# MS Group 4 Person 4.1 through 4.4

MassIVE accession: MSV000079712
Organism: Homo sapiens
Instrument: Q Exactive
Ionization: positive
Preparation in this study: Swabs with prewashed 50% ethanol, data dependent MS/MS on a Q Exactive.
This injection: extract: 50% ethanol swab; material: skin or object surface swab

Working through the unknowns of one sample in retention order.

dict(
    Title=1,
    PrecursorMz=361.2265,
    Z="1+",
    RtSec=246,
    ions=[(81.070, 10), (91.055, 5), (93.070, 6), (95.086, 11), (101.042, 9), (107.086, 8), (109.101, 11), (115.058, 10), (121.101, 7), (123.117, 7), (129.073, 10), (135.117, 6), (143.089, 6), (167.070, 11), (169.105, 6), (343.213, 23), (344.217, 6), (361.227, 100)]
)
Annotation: Low-mass fragments fit 135.117 C10H15+, 123.117 C9H15+, 121.101 C9H13+, 109.101 C8H13+, 107.086 C8H11+, 95.086 C7H11+, 93.070 C7H9+, 91.055 C7H7+, 81.070 C6H9+. Possible markers: 91.055 (benzyl or tropylium).

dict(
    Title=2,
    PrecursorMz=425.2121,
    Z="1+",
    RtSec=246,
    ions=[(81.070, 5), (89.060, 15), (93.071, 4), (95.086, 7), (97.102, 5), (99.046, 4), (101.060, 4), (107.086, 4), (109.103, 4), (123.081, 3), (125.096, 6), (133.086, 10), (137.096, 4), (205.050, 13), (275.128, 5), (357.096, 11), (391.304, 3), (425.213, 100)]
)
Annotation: Ion formula probably C20H34NaO8+. This ion alone may not settle the call. Confidence 0.55.
Annotated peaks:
- 425.213 C20H34NaO8+ (precursor)
- 205.050 C11H9O4+
- 137.096 C9H13O+
- 125.096 C8H13O+
- 123.081 C8H11O+
- 107.086 C8H11+
- 101.060 C5H9O2+
- 97.102 C7H13+
- 95.086 C7H11+
- 89.060 C4H9O2+
- 81.070 C6H9+

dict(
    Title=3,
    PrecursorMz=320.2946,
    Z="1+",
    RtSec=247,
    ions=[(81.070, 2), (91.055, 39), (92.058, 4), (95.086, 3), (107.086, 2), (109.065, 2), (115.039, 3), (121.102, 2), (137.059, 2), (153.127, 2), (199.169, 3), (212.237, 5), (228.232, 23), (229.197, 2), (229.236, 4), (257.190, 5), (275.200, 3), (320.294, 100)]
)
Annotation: C21H38NO+; most likely C21H38NO as [M]+. No structure assigned. Likely class: Benzene and substituted derivatives. Confidence 0.74.
Annotated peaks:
- 320.294 C21H38NO+ (precursor)
- 228.232 C14H30NO+ (loss of C7H8)
- 212.237 C14H30N+ (loss of C7H8O)
- 153.127 C10H17O+ (loss of C11H21N)
- 121.102 C9H13+ (loss of C12H25NO)
- 109.065 C7H9O+
- 107.086 C8H11+
- 95.086 C7H11+
- 91.055 C7H7+
- 81.070 C6H9+
Possible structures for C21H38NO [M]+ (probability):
- benzyl-(2-hydroxydodecyl)-dimethylazanium, CCCCCCCCCCC(O)C[N+](C)(C)Cc1ccccc1: 22%
- none of these: 78%
